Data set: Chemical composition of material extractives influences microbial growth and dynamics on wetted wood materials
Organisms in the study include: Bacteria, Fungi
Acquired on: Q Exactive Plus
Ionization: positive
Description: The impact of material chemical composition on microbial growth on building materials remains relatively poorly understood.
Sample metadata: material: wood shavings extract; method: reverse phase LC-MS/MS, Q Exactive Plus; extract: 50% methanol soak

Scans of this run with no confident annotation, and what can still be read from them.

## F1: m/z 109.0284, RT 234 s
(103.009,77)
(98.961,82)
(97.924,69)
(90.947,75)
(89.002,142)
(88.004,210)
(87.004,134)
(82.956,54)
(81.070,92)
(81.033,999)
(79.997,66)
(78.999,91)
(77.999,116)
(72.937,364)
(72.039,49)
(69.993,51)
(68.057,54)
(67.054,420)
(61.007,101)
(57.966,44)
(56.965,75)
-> Formula: undetermined. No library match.

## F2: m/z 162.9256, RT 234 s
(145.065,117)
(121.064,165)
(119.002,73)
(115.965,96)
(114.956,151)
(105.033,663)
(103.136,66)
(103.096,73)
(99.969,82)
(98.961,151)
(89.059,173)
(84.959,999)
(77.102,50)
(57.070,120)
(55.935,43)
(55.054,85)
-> Formula: undetermined. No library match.

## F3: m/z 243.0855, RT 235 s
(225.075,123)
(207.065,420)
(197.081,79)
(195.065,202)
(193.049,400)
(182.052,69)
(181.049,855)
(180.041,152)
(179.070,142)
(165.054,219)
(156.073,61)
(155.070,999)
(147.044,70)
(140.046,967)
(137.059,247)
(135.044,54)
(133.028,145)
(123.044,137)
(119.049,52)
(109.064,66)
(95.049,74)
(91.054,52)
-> Fragments with one fitting formula: 91.054 C7H7+. Formula: undetermined. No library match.

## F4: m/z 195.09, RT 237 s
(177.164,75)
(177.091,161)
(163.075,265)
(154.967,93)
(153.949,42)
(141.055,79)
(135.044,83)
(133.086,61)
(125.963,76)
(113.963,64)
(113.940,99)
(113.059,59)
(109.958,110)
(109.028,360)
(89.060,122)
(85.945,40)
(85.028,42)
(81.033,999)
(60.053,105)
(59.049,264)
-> Fragments with one fitting formula: 89.060 C4H9O2+, 59.049 C3H7O+. Formula: undetermined. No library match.

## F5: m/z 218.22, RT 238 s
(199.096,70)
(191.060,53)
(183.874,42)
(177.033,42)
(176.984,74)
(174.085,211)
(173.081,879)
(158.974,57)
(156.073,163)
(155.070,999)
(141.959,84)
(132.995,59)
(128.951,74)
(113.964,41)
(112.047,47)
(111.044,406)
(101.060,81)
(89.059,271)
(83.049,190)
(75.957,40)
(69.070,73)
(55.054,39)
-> Formula: undetermined. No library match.

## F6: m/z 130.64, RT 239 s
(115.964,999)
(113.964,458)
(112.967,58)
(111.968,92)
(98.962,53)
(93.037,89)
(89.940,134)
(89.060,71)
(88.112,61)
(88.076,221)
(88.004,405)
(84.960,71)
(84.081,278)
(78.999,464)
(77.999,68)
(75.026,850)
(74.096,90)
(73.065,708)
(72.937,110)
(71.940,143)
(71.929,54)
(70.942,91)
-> Formula: undetermined. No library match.

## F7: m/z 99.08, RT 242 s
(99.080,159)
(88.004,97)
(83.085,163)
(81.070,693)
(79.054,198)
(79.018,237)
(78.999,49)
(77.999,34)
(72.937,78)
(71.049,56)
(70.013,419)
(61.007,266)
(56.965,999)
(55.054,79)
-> Fragments with one fitting formula: 83.085 C6H11+, 81.070 C6H9+, 55.054 C4H7+. Formula: undetermined. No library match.

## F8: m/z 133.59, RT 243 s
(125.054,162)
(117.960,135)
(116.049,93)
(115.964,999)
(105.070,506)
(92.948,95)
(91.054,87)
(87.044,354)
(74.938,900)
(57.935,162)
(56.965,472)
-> Likely inorganic or metal-containing ion. Estimated probability 0.80.

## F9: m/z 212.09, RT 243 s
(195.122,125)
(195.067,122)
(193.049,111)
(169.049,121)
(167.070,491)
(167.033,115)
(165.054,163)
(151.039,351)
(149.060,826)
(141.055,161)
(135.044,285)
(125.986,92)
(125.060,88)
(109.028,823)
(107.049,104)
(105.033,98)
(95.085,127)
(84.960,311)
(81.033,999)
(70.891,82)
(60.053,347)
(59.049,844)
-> Fragments with one fitting formula: 59.049 C3H7O+. Formula: undetermined. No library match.

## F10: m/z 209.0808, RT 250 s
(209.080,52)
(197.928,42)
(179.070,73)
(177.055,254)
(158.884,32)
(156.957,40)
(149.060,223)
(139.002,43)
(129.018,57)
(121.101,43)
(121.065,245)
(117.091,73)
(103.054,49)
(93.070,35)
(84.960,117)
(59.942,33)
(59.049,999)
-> Fragments with one fitting formula: 59.049 C3H7O+. Formula: undetermined. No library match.

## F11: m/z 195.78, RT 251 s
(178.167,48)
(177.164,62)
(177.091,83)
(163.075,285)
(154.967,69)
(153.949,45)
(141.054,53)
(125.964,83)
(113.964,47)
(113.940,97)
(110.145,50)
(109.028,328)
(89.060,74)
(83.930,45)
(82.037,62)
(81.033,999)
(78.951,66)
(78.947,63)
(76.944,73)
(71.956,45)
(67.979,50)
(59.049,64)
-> Formula: undetermined. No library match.

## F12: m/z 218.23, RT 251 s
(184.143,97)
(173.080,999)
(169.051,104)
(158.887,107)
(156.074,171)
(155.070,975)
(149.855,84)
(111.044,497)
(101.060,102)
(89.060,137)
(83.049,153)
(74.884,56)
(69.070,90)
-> Formula: undetermined. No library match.

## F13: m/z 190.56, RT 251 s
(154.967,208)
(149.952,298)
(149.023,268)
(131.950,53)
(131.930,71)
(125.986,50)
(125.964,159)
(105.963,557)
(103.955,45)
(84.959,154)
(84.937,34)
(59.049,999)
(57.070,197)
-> Likely inorganic or metal-containing ion. Estimated probability 0.80.

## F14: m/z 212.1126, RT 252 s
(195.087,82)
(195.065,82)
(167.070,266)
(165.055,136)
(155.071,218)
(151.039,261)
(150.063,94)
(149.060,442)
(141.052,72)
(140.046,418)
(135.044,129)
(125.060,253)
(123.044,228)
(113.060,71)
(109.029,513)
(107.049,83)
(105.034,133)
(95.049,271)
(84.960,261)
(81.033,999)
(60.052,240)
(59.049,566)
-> Fragments with one fitting formula: 59.049 C3H7O+. Formula: undetermined. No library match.

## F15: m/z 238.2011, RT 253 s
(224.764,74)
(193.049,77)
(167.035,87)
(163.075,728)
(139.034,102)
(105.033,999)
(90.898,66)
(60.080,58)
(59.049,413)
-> Fragments with one fitting formula: 60.080 C3H10N+. Formula: undetermined. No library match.

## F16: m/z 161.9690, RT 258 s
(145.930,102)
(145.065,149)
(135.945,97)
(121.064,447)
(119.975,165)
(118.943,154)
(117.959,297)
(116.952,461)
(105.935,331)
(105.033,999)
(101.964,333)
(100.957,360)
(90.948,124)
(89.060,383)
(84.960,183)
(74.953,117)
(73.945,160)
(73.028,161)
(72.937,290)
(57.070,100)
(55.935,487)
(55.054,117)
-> Formula: undetermined. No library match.

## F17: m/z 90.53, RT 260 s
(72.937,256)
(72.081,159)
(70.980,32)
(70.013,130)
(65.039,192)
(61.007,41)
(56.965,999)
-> Formula: undetermined. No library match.

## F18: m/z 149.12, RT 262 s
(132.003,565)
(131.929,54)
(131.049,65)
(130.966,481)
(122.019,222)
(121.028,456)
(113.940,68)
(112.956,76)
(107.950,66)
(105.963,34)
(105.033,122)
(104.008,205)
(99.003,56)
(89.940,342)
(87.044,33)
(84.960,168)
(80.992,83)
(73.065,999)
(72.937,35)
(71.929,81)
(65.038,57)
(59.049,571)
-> Formula: undetermined. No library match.

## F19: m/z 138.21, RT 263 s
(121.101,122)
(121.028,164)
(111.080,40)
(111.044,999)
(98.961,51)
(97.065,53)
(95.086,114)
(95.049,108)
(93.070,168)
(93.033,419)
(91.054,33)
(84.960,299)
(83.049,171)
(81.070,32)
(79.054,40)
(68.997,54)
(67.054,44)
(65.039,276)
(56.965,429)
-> Formula: undetermined. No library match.

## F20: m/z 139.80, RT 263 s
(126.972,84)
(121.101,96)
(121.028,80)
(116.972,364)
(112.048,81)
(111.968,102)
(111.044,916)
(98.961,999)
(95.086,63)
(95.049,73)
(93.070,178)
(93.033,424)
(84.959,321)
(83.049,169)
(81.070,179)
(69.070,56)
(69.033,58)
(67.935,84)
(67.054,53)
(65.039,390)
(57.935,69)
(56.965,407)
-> Formula: undetermined. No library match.

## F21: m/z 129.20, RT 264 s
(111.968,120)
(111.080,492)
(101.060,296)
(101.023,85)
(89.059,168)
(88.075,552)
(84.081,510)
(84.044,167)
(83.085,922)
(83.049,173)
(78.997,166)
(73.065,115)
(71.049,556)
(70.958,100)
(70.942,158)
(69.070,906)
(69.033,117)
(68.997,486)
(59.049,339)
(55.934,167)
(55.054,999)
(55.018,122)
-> Formula: undetermined. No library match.

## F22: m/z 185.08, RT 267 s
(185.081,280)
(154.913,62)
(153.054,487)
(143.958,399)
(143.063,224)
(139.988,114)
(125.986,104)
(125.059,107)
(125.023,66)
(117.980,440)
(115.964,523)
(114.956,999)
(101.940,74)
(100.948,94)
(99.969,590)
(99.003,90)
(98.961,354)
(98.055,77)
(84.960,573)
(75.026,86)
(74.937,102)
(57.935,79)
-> Formula: undetermined. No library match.
